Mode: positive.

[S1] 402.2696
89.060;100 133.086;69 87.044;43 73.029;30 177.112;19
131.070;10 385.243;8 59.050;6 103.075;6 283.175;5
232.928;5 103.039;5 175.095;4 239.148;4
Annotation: Ion C17H40NO9+, likely [M+NH4]+ of C17H36O9; structure open. (p = 0.83). Eluted at 2.7 min.
Peak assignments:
  59.050 C3H7O+
  73.029 C3H5O2+
  87.044 C4H7O2+
  89.060 C4H9O2+
  103.039 C4H7O3+
  103.075 C5H11O2+
  131.070 C6H11O3+
  177.112 C8H17O4+
  239.148 C10H23O6+
  283.175 C12H27O7+
  385.243 C17H37O9+ (loss of NH3)

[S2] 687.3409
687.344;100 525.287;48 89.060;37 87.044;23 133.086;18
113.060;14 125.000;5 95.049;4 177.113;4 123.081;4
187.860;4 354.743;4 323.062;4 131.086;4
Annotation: Ion C28H56NaO17+, likely [M+Na]+ of C28H56O17; structure open. This scan alone may not settle the call. (p = 0.73). Eluted at 2.7 min.
Chance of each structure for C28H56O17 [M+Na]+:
  OCCOCCOCCOCCOCCOCCOCCOCCOCCOCCOCCOC1OC(CO)C(O)C(O)C1O (in silico), p=13%
  none of these, p=87%
Peak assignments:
  87.044 C4H7O2+
  89.060 C4H9O2+
  95.049 C6H7O+
  113.060 C6H9O2+
  123.081 C8H11O+
  131.086 C10H11+
  177.113 C8H17O4+
  525.287 C22H46NaO12+
  687.344 C28H56NaO17+ precursor

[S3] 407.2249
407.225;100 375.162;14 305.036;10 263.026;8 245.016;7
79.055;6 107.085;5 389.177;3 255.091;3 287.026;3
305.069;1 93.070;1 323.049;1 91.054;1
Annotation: Ion formula probably C18H32N4NaO5+. Another ion of the same compound would help confirm this. Eluted at 2.7 min.

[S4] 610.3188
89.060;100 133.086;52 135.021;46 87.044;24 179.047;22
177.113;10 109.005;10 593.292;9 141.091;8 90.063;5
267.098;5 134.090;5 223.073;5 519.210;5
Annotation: Low-mass fragments fit 141.091 C8H13O2+, 89.060 C4H9O2+, 87.044 C4H7O2+. Often a marker: 89.060 (polyethylene glycol unit); isomers are possible. Ranked ion formulas (unconfirmed): C29H49NNaO11+ (88% of fragment height). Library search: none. Eluted at 2.7 min.

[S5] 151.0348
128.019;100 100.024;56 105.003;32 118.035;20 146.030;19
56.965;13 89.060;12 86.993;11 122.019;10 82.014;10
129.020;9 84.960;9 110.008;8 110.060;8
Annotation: Reads as magnesium adduct ion (MgC5H7N2O2+). This scan alone may not settle the call. (p = 0.72). Eluted at 2.7 min.

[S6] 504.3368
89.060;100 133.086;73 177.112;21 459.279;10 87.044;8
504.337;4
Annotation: Tentatively CCOCCOCCOCCOCCOCCOCCOCCOCCOCCOCCO (C22H46O11, [M+NH4]+). Class: Organooxygen compounds. (p = 0.64). Eluted at 2.7 min.
Chance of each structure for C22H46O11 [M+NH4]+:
  CCOCCOCCOCCOCCOCCOCCOCCOCCOCCOCCO, p=64%
  OCCOCCOCCOCCOCCCCOCCOCCOCCOCCOCCO, p=3%
  none of these, p=33%
Peak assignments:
  87.044 C4H7O2+
  89.060 C4H9O2+
  177.112 C8H17O4+
  459.279 C20H43O11+ (loss of C2H7N)
  504.337 C22H50NO11+ precursor

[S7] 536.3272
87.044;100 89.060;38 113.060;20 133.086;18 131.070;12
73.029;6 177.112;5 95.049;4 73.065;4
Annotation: Ion C22H50NO13+, likely [M+NH4]+ of C22H46O13; structure open. Class: Organooxygen compounds. (p = 0.84). Eluted at 2.7 min.
Peak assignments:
  73.029 C3H5O2+
  73.065 C4H9O+
  87.044 C4H7O2+
  89.060 C4H9O2+
  95.049 C6H7O+
  113.060 C6H9O2+
  131.070 C6H11O3+
  177.112 C8H17O4+

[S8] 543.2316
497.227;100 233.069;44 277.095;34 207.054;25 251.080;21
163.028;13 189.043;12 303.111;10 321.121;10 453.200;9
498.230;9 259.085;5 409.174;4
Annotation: Ion formula probably C26H36N2NaO9+. Another ion of the same compound would help confirm this. (p = 0.69). Eluted at 2.7 min.
Peak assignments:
  189.043 C11H6N2Na+
  233.069 C13H10N2NaO+
  251.080 C13H12N2NaO2+
  259.085 C15H12N2NaO+
  277.095 C15H14N2NaO2+
  303.111 C17H16N2NaO2+
  321.121 C17H18N2NaO3+
  497.227 C25H34N2NaO7+ (loss of CH2O2)

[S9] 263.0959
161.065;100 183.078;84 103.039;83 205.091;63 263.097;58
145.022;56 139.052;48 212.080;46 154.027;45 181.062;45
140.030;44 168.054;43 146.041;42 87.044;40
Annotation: Low-mass fragments fit 103.039 C4H7O3+, 87.044 C4H7O2+. Formula: undetermined. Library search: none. Eluted at 2.7 min.

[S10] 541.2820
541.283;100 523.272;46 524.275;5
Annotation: Ion C22H46NaO13+, likely [M+Na]+ of C22H46O13; structure open. This scan alone may not settle the call. (p = 0.70). Eluted at 2.8 min.
Chance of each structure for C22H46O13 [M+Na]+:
  OCCOCCOCCOCCOCCOCCOCCOCCOCCOCCOCC(O)O (in silico), p=7%
  OCCOCCOCCOCCOCCOCCOCCOCCOCCOCCOCCOO (in silico), p=5%
  none of these, p=88%
Peak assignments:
  523.272 C22H44NaO12+ (loss of H2O)
  541.283 C22H46NaO13+ precursor

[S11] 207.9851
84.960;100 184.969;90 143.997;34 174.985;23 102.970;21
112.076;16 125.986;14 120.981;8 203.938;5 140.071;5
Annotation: Likely inorganic or metal-containing ion. (p = 0.80). Eluted at 2.8 min.

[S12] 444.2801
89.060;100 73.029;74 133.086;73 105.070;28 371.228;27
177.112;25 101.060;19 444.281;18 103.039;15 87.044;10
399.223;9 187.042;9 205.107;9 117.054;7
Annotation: Ion C19H42NO10+, likely [M+NH4]+ of C19H38O10; structure open. (p = 0.83). Eluted at 2.8 min.
Chance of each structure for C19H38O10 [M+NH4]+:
  CCOC(=O)CCOCCOCCOCCOCCOCCOCCOCCO, p=43%
  OCCOCCOCCOCCOCCOCCOCCOCCOCC1CO1, p=5%
  none of these, p=52%
Peak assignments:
  73.029 C3H5O2+
  87.044 C4H7O2+
  89.060 C4H9O2+
  101.060 C5H9O2+
  103.039 C4H7O3+
  105.070 C8H9+
  117.054 C5H9O3+
  177.112 C8H17O4+
  205.107 C9H17O5+
  371.228 C16H35O9+ (loss of C3H7NO)
  399.223 C17H35O10+ (loss of C2H7N)
  444.281 C19H42NO10+ precursor

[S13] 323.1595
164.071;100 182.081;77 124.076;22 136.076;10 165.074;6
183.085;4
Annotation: Ion formula probably C16H23N2O5+. (p = 0.51). Eluted at 2.8 min.
Peak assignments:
  124.076 C7H10NO+
  136.076 C8H10NO+
  164.071 C9H10NO2+
  182.081 C9H12NO3+

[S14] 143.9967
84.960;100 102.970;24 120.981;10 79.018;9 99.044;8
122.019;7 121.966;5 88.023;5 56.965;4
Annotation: Likely inorganic or metal-containing ion. (p = 0.80). Eluted at 2.8 min.

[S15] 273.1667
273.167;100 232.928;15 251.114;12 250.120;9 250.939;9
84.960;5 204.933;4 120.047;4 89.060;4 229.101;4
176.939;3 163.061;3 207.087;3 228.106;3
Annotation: Ion formula probably C12H26NaO5+. Another ion of the same compound would help confirm this. Eluted at 2.8 min.

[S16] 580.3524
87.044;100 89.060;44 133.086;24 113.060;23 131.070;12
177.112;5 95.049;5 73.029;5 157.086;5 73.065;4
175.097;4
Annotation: Ion formula probably C24H54NO14+. (p = 0.66). Eluted at 2.8 min.
Chance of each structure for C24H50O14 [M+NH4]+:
  OCCOCCOCCOCCOCCOCCOCCOCCOCCOCCOCCOCCOO, p=20%
  OCCOCCOCCOCCOCCOCCOOCCOCCOCCOCCOCCOCCO, p=4%
  none of these, p=76%
Peak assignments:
  73.029 C3H5O2+
  73.065 C4H9O+
  87.044 C4H7O2+
  89.060 C4H9O2+
  95.049 C6H7O+
  113.060 C6H9O2+
  131.070 C6H11O3+
  157.086 C8H13O3+
  175.097 C8H15O4+
  177.112 C8H17O4+

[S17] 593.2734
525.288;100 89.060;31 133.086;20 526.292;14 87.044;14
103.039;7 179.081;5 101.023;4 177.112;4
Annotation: Low-mass fragments fit 103.039 C4H7O3+, 89.060 C4H9O2+, 87.044 C4H7O2+. Often a marker: 89.060 (polyethylene glycol unit); isomers are possible. Formula: undetermined. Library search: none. Eluted at 2.8 min.

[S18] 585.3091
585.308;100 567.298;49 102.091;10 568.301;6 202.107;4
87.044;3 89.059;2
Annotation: Ion formula probably C24H50NaO14+. Class: Organooxygen compounds. Another ion of the same compound would help confirm this. (p = 0.72). Eluted at 2.9 min.
Peak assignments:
  87.044 C4H7O2+
  89.059 C4H9O2+
  567.298 C24H48NaO13+ (loss of H2O)
  585.308 C24H50NaO14+ precursor

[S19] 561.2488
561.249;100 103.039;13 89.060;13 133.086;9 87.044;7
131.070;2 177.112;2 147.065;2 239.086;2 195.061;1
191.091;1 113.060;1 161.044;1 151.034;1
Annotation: Ranked ion formulas (unconfirmed): C21H41N2O15+ (97% of fragment height). If C21H41N2O15+: main product ions: 195.061 C5H11N2O6+, 191.091 C8H15O5+, 177.112 C8H17O4+, 161.044 C6H9O5+, 151.034 C3H7N2O5+, 147.065 C6H11O4+, 131.070 C6H11O3+, 113.060 C6H9O2+, 103.039 C4H7O3+, 89.060 C4H9O2+, 87.044 C4H7O2+. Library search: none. Eluted at 2.9 min.

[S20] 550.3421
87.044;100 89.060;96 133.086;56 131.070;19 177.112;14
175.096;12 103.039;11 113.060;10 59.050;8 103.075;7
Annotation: Ion C23H52NO13+, likely [M+NH4]+ of C23H48O13; structure open. (p = 0.88). Eluted at 2.9 min.
Peak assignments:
  59.050 C3H7O+
  87.044 C4H7O2+
  89.060 C4H9O2+
  103.039 C4H7O3+
  103.075 C5H11O2+
  113.060 C6H9O2+
  131.070 C6H11O3+
  175.096 C8H15O4+
  177.112 C8H17O4+

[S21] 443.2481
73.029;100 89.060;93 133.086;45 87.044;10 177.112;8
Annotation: Ion C19H39O11+, likely [M+H]+ of C19H38O11; structure open. (p = 0.76). Eluted at 2.9 min.
Chance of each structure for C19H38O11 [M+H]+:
  O=COCCOCCOCCOCCOCCOCCOCCOCCOCCO (in silico), p=17%
  O=C(O)CCOCCOCCOCCOCCOCCOCCOCCOCCO, p=5%
  none of these, p=78%
Peak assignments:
  73.029 C3H5O2+
  87.044 C4H7O2+
  89.060 C4H9O2+
  177.112 C8H17O4+

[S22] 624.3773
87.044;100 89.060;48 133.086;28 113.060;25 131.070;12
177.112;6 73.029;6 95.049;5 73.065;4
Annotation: Low-mass fragments fit 131.070 C6H11O3+, 113.060 C6H9O2+, 89.060 C4H9O2+, 87.044 C4H7O2+, 73.029 C3H5O2+. Often a marker: 89.060 (polyethylene glycol unit); isomers are possible. Formula: undetermined. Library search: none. Eluted at 2.9 min.

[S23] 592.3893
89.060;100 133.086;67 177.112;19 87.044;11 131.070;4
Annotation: Ion C26H58NO13+, likely [M+NH4]+ of C26H54O13; structure open. (p = 0.77). Eluted at 2.9 min.
Chance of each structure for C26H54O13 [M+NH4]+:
  CCOCCOCCOCCOCCOCCOCCOCCOCCOCCOCCOCCOCCO, p=43%
  OCCOCCOCCOCCOCCOCCCCOCCOCCOCCOCCOCCOCCO, p=5%
  none of these, p=52%
Peak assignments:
  87.044 C4H7O2+
  89.060 C4H9O2+
  131.070 C6H11O3+
  177.112 C8H17O4+

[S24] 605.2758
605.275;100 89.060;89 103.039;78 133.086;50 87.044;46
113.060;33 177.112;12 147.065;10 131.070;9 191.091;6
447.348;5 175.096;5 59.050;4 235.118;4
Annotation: Low-mass fragments fit 147.065 C6H11O4+, 131.070 C6H11O3+, 113.060 C6H9O2+, 103.039 C4H7O3+, 89.060 C4H9O2+, 87.044 C4H7O2+, 59.050 C3H7O+. Often a marker: 89.060 (polyethylene glycol unit); isomers are possible. Ranked ion formulas (unconfirmed): C23H45N2O16+ (91% of fragment height); C35H41O9+ (91% of fragment height). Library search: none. Eluted at 3.0 min.

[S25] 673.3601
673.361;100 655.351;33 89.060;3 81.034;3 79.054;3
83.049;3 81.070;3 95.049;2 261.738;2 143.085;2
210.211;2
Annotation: Precursor loses H2O to 655.351. Ranked ion formulas (unconfirmed): C41H50N2NaO5+ (86% of fragment height). The first would be C41H50N2O5 as [M+Na]+. If C41H50N2NaO5+: fragments: 655.351 C41H48N2NaO4+, 143.085 C11H11+, 95.049 C6H7O+, 83.049 C5H7O+, 81.070 C6H9+, 81.034 C5H5O+, 79.054 C6H7+. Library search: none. Eluted at 3.0 min.

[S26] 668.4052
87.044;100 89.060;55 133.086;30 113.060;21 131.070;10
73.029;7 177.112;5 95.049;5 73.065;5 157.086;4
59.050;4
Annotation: Ion formula probably C28H62NO16+. Another ion of the same compound would help confirm this. (p = 0.76). Eluted at 3.0 min.
Peak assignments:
  59.050 C3H7O+
  73.029 C3H5O2+
  73.065 C4H9O+
  87.044 C4H7O2+
  89.060 C4H9O2+
  95.049 C6H7O+
  113.060 C6H9O2+
  131.070 C6H11O3+
  157.086 C8H13O3+
  177.112 C8H17O4+

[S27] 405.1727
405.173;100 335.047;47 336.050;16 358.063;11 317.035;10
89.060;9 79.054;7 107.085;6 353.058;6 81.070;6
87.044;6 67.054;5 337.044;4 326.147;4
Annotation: Ion formula probably C16H30NaO10+. This scan alone may not settle the call. Eluted at 3.0 min.

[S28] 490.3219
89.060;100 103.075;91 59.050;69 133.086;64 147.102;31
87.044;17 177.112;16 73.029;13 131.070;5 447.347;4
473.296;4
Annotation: [M+NH4]+ of C21H44O11, probably COCCOCCOCCOCCOCCOCCOCCOCCOCCOCCO. Class: Organooxygen compounds. (p = 0.74). Eluted at 3.0 min.
Chance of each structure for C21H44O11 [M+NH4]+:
  COCCOCCOCCOCCOCCOCCOCCOCCOCCOCCO, p=74%
  none of these, p=26%
Peak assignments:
  59.050 C3H7O+
  73.029 C3H5O2+
  87.044 C4H7O2+
  89.060 C4H9O2+
  103.075 C5H11O2+ (piece *CCOCCOC)
  131.070 C6H11O3+
  147.102 C7H15O3+ (piece *CCOCCOCCOC)
  177.112 C8H17O4+
  473.296 C21H45O11+ (loss of NH3)

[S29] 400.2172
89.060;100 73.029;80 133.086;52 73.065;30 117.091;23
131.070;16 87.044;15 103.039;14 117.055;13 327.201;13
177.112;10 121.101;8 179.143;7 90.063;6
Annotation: Ion formula probably C16H34NO10+. (p = 0.65). Eluted at 3.0 min.
Chance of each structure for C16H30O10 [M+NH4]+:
  O=C(O)CCOCCOCCOCCOCCOCCOCCC(=O)O, p=38%
  O=COCCOCCOCCOCCOCCOCCOCCOC=O (in silico), p=3%
  none of these, p=59%
Peak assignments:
  73.029 C3H5O2+
  73.065 C4H9O+
  87.044 C4H7O2+
  89.060 C4H9O2+
  103.039 C4H7O3+
  117.055 C5H9O3+
  117.091 C6H13O2+
  121.101 C9H13+
  131.070 C6H11O3+
  177.112 C8H17O4+
  179.143 C12H19O+
  327.201 C14H31O8+ (loss of C2H3NO2)

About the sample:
Sample origin: Homo sapiens
MS platform: Q Exactive
Study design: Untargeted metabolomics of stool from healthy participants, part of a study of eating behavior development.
Material: stool
Extract: ethanol-water (9:1)
Clinical group: healthy
Method: C18 RP-UHPLC, Q Exactive, positive mode
Title: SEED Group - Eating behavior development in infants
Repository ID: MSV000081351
